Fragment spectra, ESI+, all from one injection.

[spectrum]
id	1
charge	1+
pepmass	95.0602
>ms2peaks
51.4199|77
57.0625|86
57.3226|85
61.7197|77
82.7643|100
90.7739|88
The ion is C5H7N2+. This scan alone may not settle the call. Some main peaks are unassigned, so the spectrum may be mixed. Eluted at 30.6 min. Collision energy 53.

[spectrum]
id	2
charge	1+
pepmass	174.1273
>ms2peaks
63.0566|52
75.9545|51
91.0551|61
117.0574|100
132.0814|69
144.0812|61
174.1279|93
Likely formula C12H15N ([M+H]+, ion C12H16N+). (p = 0.83). Eluted at 30.6 min. Collision energy 53.
Candidates for C12H15N [M+H]+, with the chance of each: 3-butyl-1H-indole, CCCCc1c[nH]c2ccccc12: 0.33; 3-butan-2-yl-1H-indole, CCC(C)c1c[nH]c2ccccc12: 0.06; 3-(2-methylpropyl)-1H-indole, CC(C)Cc1c[nH]c2ccccc12: 0.05; something else: 0.56
Peak assignments: m/z 91.0551 C7H7+ (C5H9N lost); m/z 117.0574 C8H7N+•; m/z 132.0814 C9H10N+ (C3H6 lost); m/z 144.0812 C10H10N+ (C2H6 lost); m/z 174.1279 C12H16N+ (precursor)

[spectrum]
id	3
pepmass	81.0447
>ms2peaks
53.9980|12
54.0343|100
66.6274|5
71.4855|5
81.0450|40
Likely formula C4H4N2 ([M+H]+, ion C4H5N2+). (p = 0.88). Eluted at 30.6 min. Collision energy 53.
Candidates for C4H4N2 [M+H]+, with the chance of each: Pyrimidine, c1cncnc1: 0.29; Pyridazine, c1ccnnc1: 0.07; Pyrazine, c1cnccn1: 0.07; something else: 0.57
Peak assignments: m/z 54.0343 C3H4N+ (HCN lost); m/z 81.0450 C4H5N2+ (precursor)

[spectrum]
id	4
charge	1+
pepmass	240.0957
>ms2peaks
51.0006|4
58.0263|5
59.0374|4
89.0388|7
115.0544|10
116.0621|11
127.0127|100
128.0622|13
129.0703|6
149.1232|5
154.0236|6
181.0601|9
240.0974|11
The ion is C13H17ClNO+. The selected precursor is its M+2 isotope peak. Eluted at 30.6 min. Collision energy 53.

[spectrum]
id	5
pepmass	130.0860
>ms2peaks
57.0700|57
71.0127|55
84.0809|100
Likely formula C6H11NO2 ([M+H]+, ion C6H12NO2+). (p = 0.78). Eluted at 30.6 min. Collision energy 53.
Candidates for C6H11NO2 [M+H]+, with the chance of each: Pipecolic acid, O=C(O)C1CCCCN1: 0.11; something else: 0.89
Peak assignments: m/z 57.0700 C4H9+ (C2H3NO2 lost); m/z 71.0127 C3H3O2+ (C3H9N lost); m/z 84.0809 C5H10N+ (CH2O2 lost)

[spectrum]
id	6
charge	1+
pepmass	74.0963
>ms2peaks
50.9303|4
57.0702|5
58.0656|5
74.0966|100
Likely formula C4H11N ([M+H]+, ion C4H12N+). (p = 0.77). Eluted at 30.6 min. Collision energy 53.
Candidates for C4H11N [M+H]+, with the chance of each: Sec-Butylamine, CCC(C)N: 0.37; N-Butylamine, CCCCN: 0.18; Diethylamine, CCNCC: 0.16; Isobutylamine, CC(C)CN: 0.09; something else: 0.20
Peak assignments: m/z 57.0702 C4H9+ (NH3 lost); m/z 58.0656 C3H8N+ (CH4 lost); m/z 74.0966 C4H12N+ (precursor)

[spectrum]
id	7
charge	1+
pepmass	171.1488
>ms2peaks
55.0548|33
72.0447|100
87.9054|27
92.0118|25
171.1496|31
Likely formula C9H18N2O ([M+H]+, ion C9H19N2O+). (p = 0.74). Eluted at 30.6 min. Collision energy 53.
Candidates for C9H18N2O [M+H]+, with the chance of each: 3-Cyclohexyl-1,1-dimethylurea, CN(C)C(=O)NC1CCCCC1: 0.25; something else: 0.75
Peak assignments: m/z 55.0548 C4H7+ (C5H12N2O lost); m/z 72.0447 C3H6NO+ (C6H13N lost); m/z 171.1496 C9H19N2O+ (precursor)

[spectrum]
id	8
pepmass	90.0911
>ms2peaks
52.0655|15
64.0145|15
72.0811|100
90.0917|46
Likely formula C4H11NO ([M+H]+, ion C4H12NO+). (p = 0.90) The spectrum may be mixed. Eluted at 30.6 min. Collision energy 53.
Candidates for C4H11NO [M+H]+, with the chance of each: Dimethylethanolamine, CN(C)CCO: 0.41; 2-(ethylamino)ethanol, CCNCCO: 0.13; propan-2-yloxymethanamine, CC(C)OCN: 0.05; something else: 0.41
Peak assignments: m/z 72.0811 C4H10N+ (H2O lost); m/z 90.0917 C4H12NO+ (precursor)

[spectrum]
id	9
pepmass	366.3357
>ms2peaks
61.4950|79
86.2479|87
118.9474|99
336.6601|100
The ion is C23H44NO2+. This scan alone may not settle the call. Some main peaks are unassigned, so the spectrum may be mixed. Eluted at 30.6 min. Collision energy 53.

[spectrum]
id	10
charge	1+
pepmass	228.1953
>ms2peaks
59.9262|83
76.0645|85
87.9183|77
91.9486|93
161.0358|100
The ion is C13H26NO2+. Some main peaks are unassigned, so the spectrum may be mixed. Eluted at 30.6 min. Collision energy 53.

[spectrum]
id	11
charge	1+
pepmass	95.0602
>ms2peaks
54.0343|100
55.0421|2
The ion is C5H7N2+. (p = 1.00). Eluted at 30.7 min. Collision energy 53.
Peak assignments: m/z 54.0343 C3H4N+ (C2H3N lost)

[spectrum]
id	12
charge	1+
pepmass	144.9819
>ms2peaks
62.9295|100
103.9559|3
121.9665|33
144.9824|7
Likely inorganic or metal-containing ion. (p = 0.80). Eluted at 30.7 min. Collision energy 53.

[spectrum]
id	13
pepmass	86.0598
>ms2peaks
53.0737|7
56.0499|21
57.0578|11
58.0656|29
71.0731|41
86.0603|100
Likely formula C4H7NO ([M+H]+, ion C4H8NO+). (p = 0.87). Eluted at 30.7 min. Collision energy 53.
Candidates for C4H7NO [M+H]+, with the chance of each: 2-Pyrrolidinone, OC1=NCCC1: 0.13; 1-(aziridin-1-yl)ethanone, CC(=O)N1CC1: 0.04; something else: 0.83
Peak assignments: m/z 56.0499 C3H6N+ (CH2O lost); m/z 58.0656 C3H8N+ (CO lost); m/z 86.0603 C4H8NO+ (precursor)

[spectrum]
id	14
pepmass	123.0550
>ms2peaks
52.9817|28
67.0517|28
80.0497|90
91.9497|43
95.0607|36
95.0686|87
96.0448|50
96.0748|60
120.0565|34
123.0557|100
Likely formula C6H6N2O ([M+H]+, ion C6H7N2O+). The spectrum may be mixed. Eluted at 30.7 min. Collision energy 53.

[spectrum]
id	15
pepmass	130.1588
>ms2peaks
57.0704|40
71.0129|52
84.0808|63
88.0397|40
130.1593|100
The ion is C8H20N+. Some main peaks are unassigned, so the spectrum may be mixed. The spectrum may be mixed. Eluted at 30.7 min. Collision energy 53.

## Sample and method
Sample origin: Rattus norvegicus
Mass spectrometer: Thermo Q Exactive Orbitrap
Sample: health: control (group housed); time: 3 weeks treatment; treatment: fluoxetine; dose: 15 mg/kg/day; material: serum; chromatography: HILIC; SeQuant ZIC-HILIC (150 x 2.1mm,5um)
Project: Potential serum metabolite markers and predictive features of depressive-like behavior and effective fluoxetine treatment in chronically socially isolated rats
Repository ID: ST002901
